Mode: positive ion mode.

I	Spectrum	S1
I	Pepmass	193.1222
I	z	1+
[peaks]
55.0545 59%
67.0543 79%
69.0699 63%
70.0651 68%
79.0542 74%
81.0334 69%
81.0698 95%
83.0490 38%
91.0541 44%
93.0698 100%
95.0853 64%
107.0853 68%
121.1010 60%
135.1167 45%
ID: Fragments with one fitting formula: 107.0853 C8H11+, 95.0853 C7H11+, 93.0698 C7H9+, 81.0698 C6H9+, 81.0334 C5H5O+, 79.0542 C6H7+, 70.0651 C4H8N+, 67.0543 C5H7+. Formula: undetermined. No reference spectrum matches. RT = 0.1 min

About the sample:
Species: Mus musculus
Acquired on: Q Exactive
This injection: time: 89 days; health: Chagas disease (infected); method: C8 reverse phase, positive ESI, Q Exactive Plus, ddMS2; stomach position: middle; material: stomach tissue
Dataset: Mice GIMap Stomach Positive
MassIVE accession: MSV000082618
